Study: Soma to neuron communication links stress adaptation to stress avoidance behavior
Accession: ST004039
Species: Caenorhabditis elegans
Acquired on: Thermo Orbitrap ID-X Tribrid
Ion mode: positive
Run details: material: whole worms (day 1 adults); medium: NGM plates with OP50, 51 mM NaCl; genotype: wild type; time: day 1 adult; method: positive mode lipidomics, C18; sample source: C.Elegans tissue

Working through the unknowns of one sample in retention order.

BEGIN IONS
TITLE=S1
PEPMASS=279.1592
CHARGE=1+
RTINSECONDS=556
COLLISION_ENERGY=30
51.291 7
76.649 8
93.398 8
107.050 7 C7H7O+
149.023 100 C8H5O3+
152.508 7
END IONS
C16H23O4+; most likely C16H22O4 as [M+H]+. No structure assigned. Likely class: Benzene and substituted derivatives. A better scan would help confirm this.
Candidates for C16H22O4 [M+H]+, with the chance of each: Dibutyl phthalate, CCCCOC(=O)c1ccccc1C(=O)OCCCC (30%) | Diisobutyl phthalate, CC(C)COC(=O)c1ccccc1C(=O)OCC(C)C (12%) | something else (58%)

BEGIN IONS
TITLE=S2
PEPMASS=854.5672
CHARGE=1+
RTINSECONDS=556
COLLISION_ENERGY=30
102.078 2
146.982 71 C2H5NaO4P+
184.073 13
489.237 3
649.518 17 C43H69O4+
671.502 100 C45H67O4+
671.615 2
672.504 7
795.491 31 C45H73NaO8P+ loss of C3H9N
796.510 4
848.086 3
854.573 14 precursor
END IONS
C48H82NNaO8P+; most likely C48H82NO8P as [M+Na]+. No structure assigned.

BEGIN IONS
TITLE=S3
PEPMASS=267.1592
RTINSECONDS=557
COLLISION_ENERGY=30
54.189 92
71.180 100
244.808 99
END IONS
Ion formula C15H23O4+; adduct and structure open. A better scan would help confirm this. Some main peaks are unassigned, so the spectrum may be mixed.

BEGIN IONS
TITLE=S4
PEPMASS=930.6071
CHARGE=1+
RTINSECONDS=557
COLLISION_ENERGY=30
119.086 9 C9H11+
341.306 49
430.356 9
462.987 9
625.518 100 C41H69O4+
626.522 11
END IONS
Tentatively the lipid PI 40:5 (C49H85O13P, [M+NH4]+). A better scan would help confirm this.

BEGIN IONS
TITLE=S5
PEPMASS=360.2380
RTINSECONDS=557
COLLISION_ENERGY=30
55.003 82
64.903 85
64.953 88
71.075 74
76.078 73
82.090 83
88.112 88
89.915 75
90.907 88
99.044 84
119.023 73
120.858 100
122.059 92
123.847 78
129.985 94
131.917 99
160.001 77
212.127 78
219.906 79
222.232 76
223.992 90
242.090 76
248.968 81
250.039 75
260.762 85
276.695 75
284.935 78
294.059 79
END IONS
Best ion formula, uncertain: C18H34NO6+. Another ion of the same compound would help confirm this. Some main peaks are unassigned, so the spectrum may be mixed. The spectrum may be mixed.

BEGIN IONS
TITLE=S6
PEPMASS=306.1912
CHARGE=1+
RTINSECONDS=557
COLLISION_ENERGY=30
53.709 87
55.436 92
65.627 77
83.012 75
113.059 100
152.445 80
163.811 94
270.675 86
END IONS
Best ion formula, uncertain: C14H28NO6+. A better scan would help confirm this. Some main peaks are unassigned, so the spectrum may be mixed.

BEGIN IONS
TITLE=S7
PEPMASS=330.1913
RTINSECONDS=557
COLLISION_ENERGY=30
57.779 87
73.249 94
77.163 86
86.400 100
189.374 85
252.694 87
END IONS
Best ion formula, uncertain: C16H28NO6+. A better scan would help confirm this. Some main peaks are unassigned, so the spectrum may be mixed. The spectrum may be mixed.

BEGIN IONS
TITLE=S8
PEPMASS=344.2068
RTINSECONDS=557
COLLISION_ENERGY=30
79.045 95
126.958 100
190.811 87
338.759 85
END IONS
Best ion formula, uncertain: C17H30NO6+. Another ion of the same compound would help confirm this. Some main peaks are unassigned, so the spectrum may be mixed. The spectrum may be mixed.
